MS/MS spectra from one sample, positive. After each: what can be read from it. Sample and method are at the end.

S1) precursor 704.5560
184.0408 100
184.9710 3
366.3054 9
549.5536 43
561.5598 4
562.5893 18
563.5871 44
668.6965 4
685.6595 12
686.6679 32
Ion formula probably C39H79NO7P+. This scan alone may not settle the call. It comes off at 18.9 min.

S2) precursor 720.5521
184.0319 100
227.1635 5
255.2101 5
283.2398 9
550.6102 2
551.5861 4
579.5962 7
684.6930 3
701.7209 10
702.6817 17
Ion formula probably C39H79NO8P+. This scan alone may not settle the call. It comes off at 19.0 min.

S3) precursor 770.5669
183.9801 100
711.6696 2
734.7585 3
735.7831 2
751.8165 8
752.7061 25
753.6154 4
Ion formula probably C43H81NO8P+. It comes off at 19.0 min.

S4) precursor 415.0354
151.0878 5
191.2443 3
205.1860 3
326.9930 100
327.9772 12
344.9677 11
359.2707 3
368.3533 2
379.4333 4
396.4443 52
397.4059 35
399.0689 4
Reads as inorganic or metal-containing ion. This scan alone may not settle the call. It comes off at 19.0 min.

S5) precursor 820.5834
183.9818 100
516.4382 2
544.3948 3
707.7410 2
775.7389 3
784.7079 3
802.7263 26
Ion formula probably C47H83NO8P+. This scan alone may not settle the call. Much of the strong signal is not assigned to this ion. It comes off at 19.0 min.

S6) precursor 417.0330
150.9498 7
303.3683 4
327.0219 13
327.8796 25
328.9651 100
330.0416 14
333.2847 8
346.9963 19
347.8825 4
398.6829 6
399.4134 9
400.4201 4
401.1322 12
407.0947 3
Reads as inorganic or metal-containing ion. This scan alone may not settle the call. It comes off at 19.1 min.

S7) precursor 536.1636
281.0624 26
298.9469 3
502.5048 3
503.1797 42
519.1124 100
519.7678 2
Reads as siloxane background ion. This scan alone may not settle the call. It comes off at 19.2 min.

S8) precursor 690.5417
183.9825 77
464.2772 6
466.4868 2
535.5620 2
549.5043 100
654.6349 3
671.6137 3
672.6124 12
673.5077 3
Reads as inorganic or metal-containing ion. It comes off at 19.2 min.

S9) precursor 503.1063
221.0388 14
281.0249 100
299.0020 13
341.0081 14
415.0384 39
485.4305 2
Reads as siloxane background ion. This scan alone may not settle the call. It comes off at 19.2 min.

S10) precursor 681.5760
115.0862 100 C5H11N2O+
116.0701 9 C5H10NO2+
133.0968 5 C5H13N2O2+
141.0654 3
159.0761 6 C6H11N2O3+
237.2207 4 C16H29O+
333.2893 13 C21H37N2O+
351.2997 43 C21H39N2O2+
352.2840 22 C21H38NO3+
369.3102 26 C21H41N2O3+
381.3837 2
387.3207 3
681.5710 9 C40H77N2O6+ (precursor)
[M+H]+ of C40H76N2O6; a weak lead is CCCCCCCCCCCCCC(CC(=O)NC(CCCN)C(=O)O)OC(=O)CC(O)CCCCCCCC1CC1CCCCCC or something close to it. Class: Carboxylic acids and derivatives. It comes off at 19.3 min.
Candidates for C40H76N2O6 [M+H]+, with the chance of each: CCCCCCCCCCCCCC(CC(=O)NC(CCCN)C(=O)O)OC(=O)C(O)CCCCCCCCC1CC1CCCCCC, p=0.30; CCCCCCCCCCCCCC(CC(=O)NC(CCCN)C(=O)O)OC(=O)CC(O)CCCCCCCC1CC1CCCCCC, p=0.30; not listed, p=0.40

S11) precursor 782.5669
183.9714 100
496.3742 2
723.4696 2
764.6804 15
Ion formula probably C44H81NO8P+. This scan alone may not settle the call. Much of the strong signal is not assigned to this ion. It comes off at 19.3 min.

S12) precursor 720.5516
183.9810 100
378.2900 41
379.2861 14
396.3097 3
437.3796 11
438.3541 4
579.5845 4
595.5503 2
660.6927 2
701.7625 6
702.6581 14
Composition C39H79NO8P+; not identified further. This scan alone may not settle the call. It comes off at 19.3 min.

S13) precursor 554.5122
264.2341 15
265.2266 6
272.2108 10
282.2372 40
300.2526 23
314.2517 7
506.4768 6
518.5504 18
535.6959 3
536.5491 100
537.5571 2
Ion formula probably C34H68NO4+. Much of the strong signal is not assigned to this ion. It comes off at 19.4 min.

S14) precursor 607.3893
383.1392 2
439.2018 24 C26H32O4P+
495.2643 100 C30H40O4P+
551.3273 24 C34H48O4P+ loss of C4H8
Likely formula C38H55O4P ([M+H]+, ion C38H56O4P+). Class: Organic phosphoric acids and derivatives. It comes off at 19.4 min.
Candidates for C38H55O4P [M+H]+, with the chance of each: CC(C)(C)c1ccc(OP(=O)(Oc2ccc(C(C)(C)C)cc2C(C)(C)C)Oc2ccc(C(C)(C)C)cc2C(C)(C)C)cc1 (in silico), p=0.16; (2-tert-butylphenyl) bis(2,4-ditert-butylphenyl) phosphate, CC(C)(C)c1ccc(OP(=O)(Oc2ccccc2C(C)(C)C)Oc2ccc(C(C)(C)C)cc2C(C)(C)C)c(C(C)(C)C)c1, p=0.04; not listed, p=0.80

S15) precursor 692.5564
184.0399 100
350.2709 74
352.3423 12
366.2935 17
368.2711 5
380.3176 20
409.4221 16
439.4276 4
537.5243 32 C35H69O3+
549.5369 4
550.5494 8
551.5551 37
634.5917 5
674.6880 15
Ion formula probably C38H79NO7P+. This scan alone may not settle the call. It comes off at 19.4 min.

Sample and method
Source given for the study: soil microbial community
MS platform: LTQ Orbitrap Velos Pro
Time: 20 min after wet-up
Method: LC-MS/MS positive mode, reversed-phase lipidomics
Material: arid grassland soil
Treatment: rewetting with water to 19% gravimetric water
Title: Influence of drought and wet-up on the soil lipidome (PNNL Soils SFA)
Keywords: soil lipidomics, drought, wet-up
